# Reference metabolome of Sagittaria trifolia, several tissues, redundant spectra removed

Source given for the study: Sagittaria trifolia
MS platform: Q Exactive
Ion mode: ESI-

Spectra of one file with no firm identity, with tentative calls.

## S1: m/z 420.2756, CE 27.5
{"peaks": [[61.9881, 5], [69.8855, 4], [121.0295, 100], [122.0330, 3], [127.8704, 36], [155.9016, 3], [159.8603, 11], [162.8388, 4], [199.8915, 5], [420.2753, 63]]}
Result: Tentative composition C24H38NO5-.

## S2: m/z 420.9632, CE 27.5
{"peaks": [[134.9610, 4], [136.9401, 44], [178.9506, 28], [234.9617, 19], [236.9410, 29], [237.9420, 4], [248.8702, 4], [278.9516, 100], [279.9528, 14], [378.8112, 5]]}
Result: Reads as inorganic or metal-containing ion.

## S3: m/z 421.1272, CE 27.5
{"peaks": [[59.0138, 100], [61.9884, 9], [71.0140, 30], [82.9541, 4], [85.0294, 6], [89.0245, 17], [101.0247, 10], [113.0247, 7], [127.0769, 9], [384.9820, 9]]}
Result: By mass alone: 127.0769 C7H11O2-, 101.0247 C4H5O3-, 89.0245 C3H5O3-, 71.0140 C3H3O2-, 59.0138 C2H3O2-. Possible markers: 89.0245 (lactate).

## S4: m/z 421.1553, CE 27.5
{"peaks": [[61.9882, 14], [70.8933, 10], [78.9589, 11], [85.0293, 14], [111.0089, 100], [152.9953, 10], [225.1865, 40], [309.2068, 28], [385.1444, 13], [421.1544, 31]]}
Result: Candidate ion formulas, none certain: C18H31O7P2- 0.57. Under C18H31O7P2-: peaks explained: 309.2068 C18H29O4-, 225.1865 C14H25O2-, 111.0089 C5H3O3-, 85.0293 C4H5O2-, 78.9589 O3P-.

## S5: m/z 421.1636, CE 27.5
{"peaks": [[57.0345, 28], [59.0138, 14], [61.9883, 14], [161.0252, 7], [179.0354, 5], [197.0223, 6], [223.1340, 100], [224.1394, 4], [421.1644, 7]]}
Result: By mass alone: 59.0138 C2H3O2-, 57.0345 C3H5O-.

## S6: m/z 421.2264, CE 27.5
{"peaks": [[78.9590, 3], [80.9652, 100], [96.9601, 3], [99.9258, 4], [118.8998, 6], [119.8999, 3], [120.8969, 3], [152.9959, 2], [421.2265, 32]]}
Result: Candidate ion formulas, none certain: C20H37O7S- 0.16.

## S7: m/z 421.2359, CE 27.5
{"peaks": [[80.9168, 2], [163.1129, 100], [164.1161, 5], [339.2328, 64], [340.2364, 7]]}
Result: By mass alone: 163.1129 C11H15O-.

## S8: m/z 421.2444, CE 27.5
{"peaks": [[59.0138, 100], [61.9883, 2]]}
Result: Tentative composition C20H37O9-.

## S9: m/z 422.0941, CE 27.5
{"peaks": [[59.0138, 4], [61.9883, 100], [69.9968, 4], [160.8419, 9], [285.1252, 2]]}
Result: Candidate ion formulas, none certain: C15H20NO13- 0.69.

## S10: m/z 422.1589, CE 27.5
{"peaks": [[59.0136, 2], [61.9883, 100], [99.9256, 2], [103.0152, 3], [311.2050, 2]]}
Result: Not annotated.

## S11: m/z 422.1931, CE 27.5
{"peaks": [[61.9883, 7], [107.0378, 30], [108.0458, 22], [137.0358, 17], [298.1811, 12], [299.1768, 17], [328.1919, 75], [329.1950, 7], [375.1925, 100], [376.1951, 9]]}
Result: By mass alone: 108.0458 C6H6NO-. Candidate ion formulas, none certain: C20H28N3O7- 0.21.

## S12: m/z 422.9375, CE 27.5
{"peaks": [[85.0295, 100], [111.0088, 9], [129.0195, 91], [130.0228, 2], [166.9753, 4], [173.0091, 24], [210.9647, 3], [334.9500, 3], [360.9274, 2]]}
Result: Candidate ion formulas, none certain: C8H9O16P2- 0.67. The first would be C8H10O16P2 as [M-H]-. Under C8H9O16P2-: peaks explained: 173.0091 C6H5O6-, 129.0195 C5H5O4-, 85.0295 C4H5O2-.

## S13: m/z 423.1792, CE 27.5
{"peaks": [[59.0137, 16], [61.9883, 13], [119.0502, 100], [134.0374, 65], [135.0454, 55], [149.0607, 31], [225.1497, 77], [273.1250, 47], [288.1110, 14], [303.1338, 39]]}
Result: By mass alone: 59.0137 C2H3O2-.

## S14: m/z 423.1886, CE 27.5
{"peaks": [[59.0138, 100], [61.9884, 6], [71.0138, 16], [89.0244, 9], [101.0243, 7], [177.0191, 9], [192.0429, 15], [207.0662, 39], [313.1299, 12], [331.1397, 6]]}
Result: Tentative composition C18H31O11-.

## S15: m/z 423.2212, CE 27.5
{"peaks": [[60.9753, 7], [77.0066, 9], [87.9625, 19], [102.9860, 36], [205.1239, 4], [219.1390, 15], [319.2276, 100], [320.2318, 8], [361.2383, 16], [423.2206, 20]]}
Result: Candidate ion formulas, none certain: C23H35O5S- 0.90. The first would be C23H36O5S as [M-H]-. Under C23H35O5S-: main product ions: 361.2383 C22H33O4-, 319.2276 C20H31O3-, 219.1390 C14H19O2-, 102.9860 C3H3O2S-.

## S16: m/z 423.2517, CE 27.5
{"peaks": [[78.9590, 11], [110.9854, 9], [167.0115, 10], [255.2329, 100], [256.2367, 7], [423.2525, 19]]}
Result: Tentatively CCCCCCCCCCCCCCCC(=O)OCC(O)COP(=O)(O)OC or a related isomer (C20H41O7P, [M-H]-).
Ranked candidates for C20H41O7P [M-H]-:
- 0.56 CCCCCCCCCCCCCCCC(=O)OCC(O)COP(=O)(O)OC
- 0.04 CCCCCCCCCCCCCCCC(=O)OC(CO)COP(=O)(O)OC (in silico)
- 0.04 (2-methoxy-3-phosphonooxypropyl) hexadecanoate, CCCCCCCCCCCCCCCC(=O)OCC(COP(=O)(O)O)OC
- 0.36 something else

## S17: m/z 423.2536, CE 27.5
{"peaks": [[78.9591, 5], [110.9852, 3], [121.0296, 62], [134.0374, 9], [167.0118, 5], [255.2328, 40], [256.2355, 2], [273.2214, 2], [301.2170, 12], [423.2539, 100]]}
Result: Fragments: 301.2170 C20H29O2-, 121.0296 C7H5O2-. Tentative composition C27H35O4-.
Ranked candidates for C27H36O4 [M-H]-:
- 0.13 CC12CCC3C(CCC4C(C)(C(=O)O)CCCC34C)(CC1OC(=O)c1ccccc1)C2
- 0.09 9-benzoyloxyicosa-5,7,11,14-tetraenoic acid, CCCCCC=CCC=CCC(C=CC=CCCCC(=O)O)OC(=O)c1ccccc1
- 0.07 5-benzoyloxyicosa-6,8,11,14-tetraenoic acid, CCCCCC=CCC=CCC=CC=CC(CCCC(=O)O)OC(=O)c1ccccc1
- 0.71 something else

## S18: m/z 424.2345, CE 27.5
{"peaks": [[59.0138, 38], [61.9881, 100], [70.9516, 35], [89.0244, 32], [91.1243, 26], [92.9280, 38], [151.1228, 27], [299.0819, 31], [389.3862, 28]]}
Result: Assigned ions: 89.0244 C3H5O3-, 59.0138 C2H3O2-. Tentative composition C22H34NO7-. Much of the strong signal is not assigned to this ion.

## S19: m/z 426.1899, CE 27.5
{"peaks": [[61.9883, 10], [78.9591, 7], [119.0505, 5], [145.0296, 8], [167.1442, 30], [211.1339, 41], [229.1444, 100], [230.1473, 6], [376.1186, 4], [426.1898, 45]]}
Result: By mass alone: 167.1442 C11H19O-. Candidate ion formulas, none certain: C17H33NO9P- 0.80.

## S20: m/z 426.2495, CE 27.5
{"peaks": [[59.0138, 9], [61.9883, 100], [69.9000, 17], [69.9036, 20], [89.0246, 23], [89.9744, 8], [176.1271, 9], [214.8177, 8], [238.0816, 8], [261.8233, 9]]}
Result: Fragments: 89.0246 C3H5O3-, 59.0138 C2H3O2-. Tentative composition C22H36NO7-.

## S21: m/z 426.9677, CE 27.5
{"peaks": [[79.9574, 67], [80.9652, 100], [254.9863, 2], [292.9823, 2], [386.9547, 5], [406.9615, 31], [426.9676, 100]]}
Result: Reads as inorganic or metal-containing ion.

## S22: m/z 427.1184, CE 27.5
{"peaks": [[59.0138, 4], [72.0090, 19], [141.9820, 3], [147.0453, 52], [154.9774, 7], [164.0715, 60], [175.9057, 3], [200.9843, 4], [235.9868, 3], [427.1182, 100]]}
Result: By mass alone: 72.0090 C2H2NO2-, 59.0138 C2H3O2-. Candidate ion formulas, none certain: C21H20ClN4O4- 0.10.

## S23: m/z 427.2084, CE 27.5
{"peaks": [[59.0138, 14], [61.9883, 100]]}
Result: Tentative composition C20H31N2O8-.

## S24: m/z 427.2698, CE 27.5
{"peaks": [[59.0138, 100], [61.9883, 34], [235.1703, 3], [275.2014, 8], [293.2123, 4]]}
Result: Fragment formulas: 275.2014 C18H27O2-, 59.0138 C2H3O2-. Tentative composition C23H39O7-.

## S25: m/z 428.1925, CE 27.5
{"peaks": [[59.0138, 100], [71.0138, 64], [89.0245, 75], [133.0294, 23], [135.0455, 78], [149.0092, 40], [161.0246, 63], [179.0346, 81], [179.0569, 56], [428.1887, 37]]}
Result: Tentative composition C20H30NO9-.
Ranked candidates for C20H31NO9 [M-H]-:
- 0.16 CCC(O)C(O)C(COC1OC(CO)C(O)C(O)C1O)NC(=O)Cc1ccccc1
- 0.05 OCC1OC(OC2C(O)C(O)CN(CCc3ccccc3)C2CO)C(O)C(O)C1O
- 0.79 something else

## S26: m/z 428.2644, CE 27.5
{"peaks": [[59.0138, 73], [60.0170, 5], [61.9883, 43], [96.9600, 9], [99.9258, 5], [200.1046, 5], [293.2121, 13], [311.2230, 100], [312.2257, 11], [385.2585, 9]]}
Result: By mass alone: 59.0138 C2H3O2-. Candidate ion formulas, none certain: C22H38NO7- 0.19.

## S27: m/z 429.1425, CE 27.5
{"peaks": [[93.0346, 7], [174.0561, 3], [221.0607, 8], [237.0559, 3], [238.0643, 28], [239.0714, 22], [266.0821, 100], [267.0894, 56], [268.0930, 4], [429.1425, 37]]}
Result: Losses from the precursor: C6H10O5 to 267.0894. By mass alone: 93.0346 C6H5O-.

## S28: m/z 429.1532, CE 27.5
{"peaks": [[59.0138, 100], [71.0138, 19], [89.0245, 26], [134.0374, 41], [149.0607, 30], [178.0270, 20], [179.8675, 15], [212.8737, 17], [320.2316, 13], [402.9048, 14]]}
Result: By mass alone: 89.0245 C3H5O3-, 71.0138 C3H3O2-, 59.0138 C2H3O2-. Possible markers: 89.0245 (lactate). Candidate ion formulas, none certain: C16H30O11P- 0.64.

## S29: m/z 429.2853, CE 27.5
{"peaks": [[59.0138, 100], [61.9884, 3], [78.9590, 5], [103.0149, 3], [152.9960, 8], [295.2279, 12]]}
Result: Tentative composition C23H41O7-.

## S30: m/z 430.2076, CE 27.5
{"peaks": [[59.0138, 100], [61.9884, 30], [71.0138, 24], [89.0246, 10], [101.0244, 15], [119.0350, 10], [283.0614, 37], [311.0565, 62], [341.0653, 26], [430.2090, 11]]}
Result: By mass alone: 119.0350 C4H7O4-, 101.0244 C4H5O3-, 89.0246 C3H5O3-, 71.0138 C3H3O2-, 59.0138 C2H3O2-.

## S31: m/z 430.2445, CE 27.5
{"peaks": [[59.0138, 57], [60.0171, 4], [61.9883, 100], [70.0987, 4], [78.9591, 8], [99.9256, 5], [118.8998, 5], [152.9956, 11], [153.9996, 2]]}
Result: By mass alone: 59.0138 C2H3O2-. Candidate ion formulas, none certain: C21H36NO8- 0.73.

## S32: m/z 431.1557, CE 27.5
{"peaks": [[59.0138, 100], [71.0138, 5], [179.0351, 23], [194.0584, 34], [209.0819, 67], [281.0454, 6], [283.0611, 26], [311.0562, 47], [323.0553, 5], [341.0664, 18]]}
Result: Tentatively Syringin, COc1cc(C=CCO)cc(OC)c1OC1OC(CO)C(O)C(O)C1O or a related isomer (C17H24O9, [M+CH3COO]-).
Ranked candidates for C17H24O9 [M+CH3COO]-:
- 0.67 Syringin, COc1cc(C=CCO)cc(OC)c1OC1OC(CO)C(O)C(O)C1O
- 0.05 COc1ccc(C=CCO)c(OC)c1OC1OC(CO)C(O)C(O)C1O
- 0.04 COc1cc(C=CCO)c(OC)c(OC2OC(CO)C(O)C(O)C2O)c1
- 0.24 something else

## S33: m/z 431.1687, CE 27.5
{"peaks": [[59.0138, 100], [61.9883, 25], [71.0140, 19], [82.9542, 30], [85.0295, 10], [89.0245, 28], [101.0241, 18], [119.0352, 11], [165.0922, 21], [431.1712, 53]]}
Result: By mass alone: 119.0352 C4H7O4-, 101.0241 C4H5O3-, 89.0245 C3H5O3-, 71.0140 C3H3O2-, 59.0138 C2H3O2-. Possible markers: 89.0245 (lactate).

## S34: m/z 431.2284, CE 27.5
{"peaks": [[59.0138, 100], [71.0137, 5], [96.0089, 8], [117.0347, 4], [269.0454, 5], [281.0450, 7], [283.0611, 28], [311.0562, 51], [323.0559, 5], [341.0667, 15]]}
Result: Tentative composition C21H35O9-.
